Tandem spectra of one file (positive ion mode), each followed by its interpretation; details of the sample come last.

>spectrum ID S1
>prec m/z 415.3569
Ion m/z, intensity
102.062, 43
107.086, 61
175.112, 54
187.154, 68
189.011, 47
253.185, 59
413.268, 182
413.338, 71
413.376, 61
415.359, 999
Tentative composition C28H47O2+. This scan alone may not settle the call. It comes off at 502 s.

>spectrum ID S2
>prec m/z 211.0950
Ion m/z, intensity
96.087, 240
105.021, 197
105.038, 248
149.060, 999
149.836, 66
Tentatively 2-(2-Hydroxyethoxy)ethyl benzoate, O=C(OCCOCCO)c1ccccc1 (C11H14O4, [M+H]+). (p = 0.52). It comes off at 503 s.
Possible structures for C11H14O4 [M+H]+ (probability): 2-(2-Hydroxyethoxy)ethyl benzoate, O=C(OCCOCCO)c1ccccc1 0.52 | other 0.48
Peak assignments: 149.060 C9H9O2+

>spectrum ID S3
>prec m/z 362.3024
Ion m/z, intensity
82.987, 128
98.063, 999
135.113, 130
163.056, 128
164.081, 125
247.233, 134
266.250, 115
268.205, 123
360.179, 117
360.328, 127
Tentative composition C23H40NO2+. This scan alone may not settle the call. Much of the strong signal is not assigned to this ion. It comes off at 510 s.

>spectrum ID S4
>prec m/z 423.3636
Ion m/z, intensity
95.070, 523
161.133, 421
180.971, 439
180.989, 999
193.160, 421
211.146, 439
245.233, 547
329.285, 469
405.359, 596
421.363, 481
Tentative composition C30H47O+. This scan alone may not settle the call. Much of the strong signal is not assigned to this ion. It comes off at 502 s.

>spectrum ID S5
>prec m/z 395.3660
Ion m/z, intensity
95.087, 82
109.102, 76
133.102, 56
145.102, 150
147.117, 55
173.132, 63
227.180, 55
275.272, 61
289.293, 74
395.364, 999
Tentative composition C29H47+. (p = 0.80). It comes off at 509 s.
Possible structures (probability): Ikshusterol, CCC(CCC(C)C1CCC2C3C(O)C=C4CC(O)CCC4(C)C3CCC12C)C(C)C as [M+H-2H2O]+ 0.20 | C=CC1CC(C)CC(=CCC2CCCC3(C)C(C(C)C=CC(C)C)CCC23)C1=C as [M+H]+ 0.04 | other 0.76
Peak assignments: 109.102 C8H13+ | 133.102 C10H13+ | 145.102 C11H13+ | 147.117 C11H15+ | 173.132 C13H17+ | 227.180 C17H23+ | 275.272 C20H35+ | 395.364 C29H47+ (precursor)

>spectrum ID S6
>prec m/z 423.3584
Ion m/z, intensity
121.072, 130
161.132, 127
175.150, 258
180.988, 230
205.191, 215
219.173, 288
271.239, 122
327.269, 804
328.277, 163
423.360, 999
Likely formula C30H46O ([M+H]+, ion C30H47O+). This scan alone may not settle the call. (p = 0.78). It comes off at 505 s.
Peak assignments: 161.132 C12H17+ | 175.150 C13H19+ | 219.173 C15H23O+ | 271.239 C20H31+ | 327.269 C23H35O+ | 423.360 C30H47O+ (precursor)

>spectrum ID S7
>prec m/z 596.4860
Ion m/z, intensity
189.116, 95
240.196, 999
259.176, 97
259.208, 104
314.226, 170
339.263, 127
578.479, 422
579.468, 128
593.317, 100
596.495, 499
Tentative composition C35H66NO6+. (p = 0.57). It comes off at 505 s.
Peak assignments: 240.196 C14H26NO2+ | 259.208 C18H27O+ | 578.479 C35H64NO5+ | 579.468 C35H63O6+ | 596.495 C35H66NO6+ (precursor)

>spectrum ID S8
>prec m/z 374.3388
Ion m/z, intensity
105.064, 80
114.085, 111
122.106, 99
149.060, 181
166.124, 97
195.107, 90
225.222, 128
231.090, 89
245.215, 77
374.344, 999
Tentative composition C25H44NO+. This scan alone may not settle the call. It comes off at 501 s.

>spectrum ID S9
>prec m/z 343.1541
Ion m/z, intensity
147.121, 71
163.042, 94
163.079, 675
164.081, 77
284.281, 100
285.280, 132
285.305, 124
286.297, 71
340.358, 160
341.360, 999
Ion formula C20H23O5+; adduct and structure open. This scan alone may not settle the call. Much of the strong signal is not assigned to this ion. It comes off at 510 s.

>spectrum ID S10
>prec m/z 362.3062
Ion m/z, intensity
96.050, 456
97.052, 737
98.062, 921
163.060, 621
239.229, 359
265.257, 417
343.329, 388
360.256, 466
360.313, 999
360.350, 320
Tentative composition C23H40NO2+. This scan alone may not settle the call. It comes off at 511 s.

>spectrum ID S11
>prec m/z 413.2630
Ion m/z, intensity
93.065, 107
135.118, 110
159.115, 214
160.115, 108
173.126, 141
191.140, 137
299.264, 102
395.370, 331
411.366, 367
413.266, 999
Tentative composition C24H38NaO4+. This scan alone may not settle the call. It comes off at 504 s.

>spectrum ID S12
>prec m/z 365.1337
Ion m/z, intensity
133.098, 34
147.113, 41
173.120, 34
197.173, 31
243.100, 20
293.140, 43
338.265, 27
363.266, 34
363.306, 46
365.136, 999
Tentative composition C20H22NaO5+. Another ion of the same compound would help confirm this. It comes off at 504 s.

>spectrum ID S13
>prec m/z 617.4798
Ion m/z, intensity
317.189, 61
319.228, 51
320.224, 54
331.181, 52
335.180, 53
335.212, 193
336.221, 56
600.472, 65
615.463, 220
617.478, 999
Tentative composition C38H65O6+. This scan alone may not settle the call. It comes off at 506 s.

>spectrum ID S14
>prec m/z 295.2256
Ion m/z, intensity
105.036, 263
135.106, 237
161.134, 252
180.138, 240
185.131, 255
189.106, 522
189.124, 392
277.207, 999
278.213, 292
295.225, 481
Ion formula C18H31O3+; adduct and structure open. This scan alone may not settle the call. Much of the strong signal is not assigned to this ion. It comes off at 505 s.

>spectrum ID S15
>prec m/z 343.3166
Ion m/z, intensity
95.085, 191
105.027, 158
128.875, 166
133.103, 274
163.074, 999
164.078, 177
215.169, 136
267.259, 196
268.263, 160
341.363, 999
Ion formula C21H43O3+; adduct and structure open. This scan alone may not settle the call. Much of the strong signal is not assigned to this ion. It comes off at 507 s.

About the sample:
Source: Homo sapiens
Mass spectrometer: maXis
Sample: extract: 80% methanol; material: skin swab; clinical group: deceased; treatment: decomposition of donor body outdoors; method: reverse phase C18, positive ESI, maXis II
Dataset: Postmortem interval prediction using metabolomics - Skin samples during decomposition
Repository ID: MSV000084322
